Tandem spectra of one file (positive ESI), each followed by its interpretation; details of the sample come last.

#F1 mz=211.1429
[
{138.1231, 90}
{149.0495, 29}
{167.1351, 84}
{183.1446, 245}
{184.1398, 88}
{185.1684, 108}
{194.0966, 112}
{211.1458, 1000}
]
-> Ion formula probably C11H19N2O2+. Eluted at 4.0 min.

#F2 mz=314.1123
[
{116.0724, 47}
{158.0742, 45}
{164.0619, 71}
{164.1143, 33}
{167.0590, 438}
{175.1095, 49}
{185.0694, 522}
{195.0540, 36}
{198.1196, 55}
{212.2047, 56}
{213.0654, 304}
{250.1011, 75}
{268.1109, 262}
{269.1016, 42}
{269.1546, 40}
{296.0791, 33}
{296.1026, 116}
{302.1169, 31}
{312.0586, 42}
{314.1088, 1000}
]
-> Losses from the precursor: H2O to 296.1026, C5H7NO3 to 185.0694. Candidate ion formulas, none certain: C16H16N3O4+ (73% of fragment height). If right, neutral C16H15N3O4, [M+H]+. Assuming C16H16N3O4+: main product ions: 296.1026 C16H14N3O3+, 268.1109 C15H14N3O2+, 213.0654 C12H9N2O2+, 195.0540 C12H7N2O+, 185.0694 C11H9N2O+, 167.0590 C11H7N2+. Eluted at 4.0 min.

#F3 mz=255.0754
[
{139.1170, 75}
{163.0774, 52}
{181.0768, 185} C12H9N2+ loss of C2H2O3
{182.0521, 68}
{197.1208, 55}
{197.1360, 92}
{209.0665, 172}
{210.0710, 53}
{227.0788, 912} C13H11N2O2+ loss of CO
{228.0626, 142} C13H10NO3+ loss of HCN
{237.0538, 83}
{238.0670, 85}
{239.0655, 83}
{239.1181, 83}
{255.0751, 1000} C14H11N2O3+ precursor
]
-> C14H11N2O3+; most likely C14H10N2O3 as [M+H]+. No structure assigned. This scan alone may not settle the call. Eluted at 4.1 min.
Candidates for C14H10N2O3 [M+H]+, with the chance of each: 9H-Pyrido(3,4-b)indole-3-carboxylic acid, 1-acetyl-, CC(=O)c1nc(C(=O)O)cc2c1[nH]c1ccccc12, p=17%; something else, p=83%

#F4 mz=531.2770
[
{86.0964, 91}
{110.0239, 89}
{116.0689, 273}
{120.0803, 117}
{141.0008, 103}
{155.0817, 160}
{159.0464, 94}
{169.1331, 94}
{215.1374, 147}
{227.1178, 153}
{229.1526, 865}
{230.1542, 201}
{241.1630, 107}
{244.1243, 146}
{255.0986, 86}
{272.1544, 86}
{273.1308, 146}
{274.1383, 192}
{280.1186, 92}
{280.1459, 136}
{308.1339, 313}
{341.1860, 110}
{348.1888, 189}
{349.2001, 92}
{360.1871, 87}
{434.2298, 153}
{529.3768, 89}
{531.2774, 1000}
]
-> Low-mass fragments fit 116.0689 C5H10NO2+, 86.0964 C5H12N+. Eluted at 4.1 min.

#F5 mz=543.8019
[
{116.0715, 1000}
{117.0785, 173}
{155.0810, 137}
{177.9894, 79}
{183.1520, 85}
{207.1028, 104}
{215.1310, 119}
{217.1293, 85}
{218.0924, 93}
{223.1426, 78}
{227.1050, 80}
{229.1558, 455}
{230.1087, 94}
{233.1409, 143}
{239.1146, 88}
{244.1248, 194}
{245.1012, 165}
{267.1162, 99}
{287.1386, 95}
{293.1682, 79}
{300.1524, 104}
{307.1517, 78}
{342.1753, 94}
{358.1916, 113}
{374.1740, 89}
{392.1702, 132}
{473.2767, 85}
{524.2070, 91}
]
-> Low-mass fragments fit 116.0715 C5H10NO2+. Eluted at 4.1 min.

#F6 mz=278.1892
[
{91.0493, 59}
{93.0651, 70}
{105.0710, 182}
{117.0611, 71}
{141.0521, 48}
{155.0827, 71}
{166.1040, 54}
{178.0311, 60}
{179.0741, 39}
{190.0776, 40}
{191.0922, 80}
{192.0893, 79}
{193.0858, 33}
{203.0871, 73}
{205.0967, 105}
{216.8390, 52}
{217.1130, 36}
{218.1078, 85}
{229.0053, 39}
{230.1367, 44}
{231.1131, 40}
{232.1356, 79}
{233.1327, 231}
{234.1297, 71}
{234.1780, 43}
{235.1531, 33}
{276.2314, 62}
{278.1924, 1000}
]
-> The ion is C20H24N+. Eluted at 4.1 min.

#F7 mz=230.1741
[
{86.0973, 168} C5H12N+
{99.0638, 55}
{99.0815, 61} C6H11O+
{132.1006, 1000} C6H14NO2+ loss of C6H10O
{138.0789, 49}
{181.0979, 90}
{184.1706, 214} C11H22NO+ loss of CH2O2
{185.0604, 43}
{188.0610, 65}
{188.0945, 39}
{211.0864, 64}
{211.1060, 39}
{212.1652, 112} C12H22NO2+ loss of H2O
{213.1600, 52}
{215.1148, 32}
{230.1729, 734} C12H24NO3+ precursor
]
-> C12H24NO3+; most likely C12H23NO3 as [M+H]+. No structure assigned. Likely class: Carboxylic acids and derivatives. This scan alone may not settle the call. Eluted at 4.2 min.

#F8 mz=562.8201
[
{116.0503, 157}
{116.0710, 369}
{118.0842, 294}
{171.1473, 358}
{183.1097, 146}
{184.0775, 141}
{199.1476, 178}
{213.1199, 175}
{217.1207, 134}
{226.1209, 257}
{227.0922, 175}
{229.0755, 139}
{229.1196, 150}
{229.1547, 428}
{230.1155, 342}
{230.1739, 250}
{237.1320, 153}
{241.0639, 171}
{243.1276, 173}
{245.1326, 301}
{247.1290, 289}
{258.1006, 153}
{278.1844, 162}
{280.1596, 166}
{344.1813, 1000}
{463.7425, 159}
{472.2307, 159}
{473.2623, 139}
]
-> Low-mass fragments fit 118.0842 C5H12NO2+, 116.0710 C5H10NO2+. Eluted at 4.2 min.

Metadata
Species: Staphylococcus epidermidis
MS platform: maXis
Material: bacterial culture supernatant extract
Setting: healthy human skin isolate
Extract: methanol
Medium: Tryptic Soy Broth
Title: Staphylococcus healthy skin isolates
